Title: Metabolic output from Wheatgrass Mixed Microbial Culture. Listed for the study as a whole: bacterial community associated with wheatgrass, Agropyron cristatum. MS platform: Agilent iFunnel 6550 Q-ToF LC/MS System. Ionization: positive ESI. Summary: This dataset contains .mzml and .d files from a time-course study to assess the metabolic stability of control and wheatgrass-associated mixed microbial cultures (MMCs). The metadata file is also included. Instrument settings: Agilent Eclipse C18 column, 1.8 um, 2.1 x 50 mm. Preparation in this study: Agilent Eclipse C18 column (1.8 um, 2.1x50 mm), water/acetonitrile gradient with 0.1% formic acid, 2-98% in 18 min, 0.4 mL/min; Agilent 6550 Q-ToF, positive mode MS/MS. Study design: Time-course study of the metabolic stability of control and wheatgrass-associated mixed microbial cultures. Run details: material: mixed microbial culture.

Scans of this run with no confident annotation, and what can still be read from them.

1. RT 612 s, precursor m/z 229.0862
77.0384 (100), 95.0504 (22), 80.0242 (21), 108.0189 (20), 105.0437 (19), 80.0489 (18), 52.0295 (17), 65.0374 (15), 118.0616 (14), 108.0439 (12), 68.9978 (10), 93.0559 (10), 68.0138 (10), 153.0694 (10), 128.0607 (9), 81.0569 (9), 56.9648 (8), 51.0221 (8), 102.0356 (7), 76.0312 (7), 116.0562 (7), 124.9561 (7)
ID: C14H13O3+; most likely C14H12O3 as [M+H]+. No structure assigned.

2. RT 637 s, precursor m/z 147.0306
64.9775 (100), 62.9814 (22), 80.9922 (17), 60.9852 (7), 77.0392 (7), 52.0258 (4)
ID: Reads as inorganic or metal-containing ion.

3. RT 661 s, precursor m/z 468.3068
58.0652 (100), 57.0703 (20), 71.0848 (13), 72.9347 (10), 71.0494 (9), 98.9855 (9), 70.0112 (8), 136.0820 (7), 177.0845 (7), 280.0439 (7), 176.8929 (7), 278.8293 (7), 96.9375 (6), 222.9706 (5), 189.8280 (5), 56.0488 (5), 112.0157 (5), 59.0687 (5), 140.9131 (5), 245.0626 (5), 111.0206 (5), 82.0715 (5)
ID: Small ions: 71.0848 C5H11+, 71.0494 C4H7O+, 58.0652 C3H8N+, 57.0703 C4H9+, 56.0488 C3H6N+.

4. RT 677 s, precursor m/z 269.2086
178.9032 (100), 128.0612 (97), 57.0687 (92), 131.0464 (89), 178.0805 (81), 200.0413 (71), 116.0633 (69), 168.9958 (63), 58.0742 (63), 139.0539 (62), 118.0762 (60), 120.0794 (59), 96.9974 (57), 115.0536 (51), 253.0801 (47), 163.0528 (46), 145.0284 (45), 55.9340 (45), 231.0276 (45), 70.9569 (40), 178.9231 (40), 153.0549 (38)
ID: No confident match or formula.

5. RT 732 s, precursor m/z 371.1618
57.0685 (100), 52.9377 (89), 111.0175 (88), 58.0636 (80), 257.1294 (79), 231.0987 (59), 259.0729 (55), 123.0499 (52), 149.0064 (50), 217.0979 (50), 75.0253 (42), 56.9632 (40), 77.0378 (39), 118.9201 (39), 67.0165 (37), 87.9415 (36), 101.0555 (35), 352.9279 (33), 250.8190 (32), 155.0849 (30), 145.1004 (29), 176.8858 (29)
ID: Small ions: 155.0849 C12H11+, 145.1004 C11H13+, 77.0378 C6H5+.

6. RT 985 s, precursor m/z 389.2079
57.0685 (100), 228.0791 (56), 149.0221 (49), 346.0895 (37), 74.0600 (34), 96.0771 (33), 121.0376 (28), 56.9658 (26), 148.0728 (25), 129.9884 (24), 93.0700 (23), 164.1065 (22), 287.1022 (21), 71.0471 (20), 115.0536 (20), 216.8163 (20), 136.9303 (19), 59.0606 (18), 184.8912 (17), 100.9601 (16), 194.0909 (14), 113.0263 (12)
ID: Small ions: 115.0536 C9H7+, 93.0700 C7H9+, 74.0600 C3H8NO+, 59.0606 C2H7N2+.

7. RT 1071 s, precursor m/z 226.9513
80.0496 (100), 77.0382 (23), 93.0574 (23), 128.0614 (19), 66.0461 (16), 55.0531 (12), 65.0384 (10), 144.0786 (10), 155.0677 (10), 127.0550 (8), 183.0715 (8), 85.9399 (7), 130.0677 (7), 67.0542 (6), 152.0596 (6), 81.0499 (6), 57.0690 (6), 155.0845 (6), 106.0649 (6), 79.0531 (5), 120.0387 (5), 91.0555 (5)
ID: Unknown.
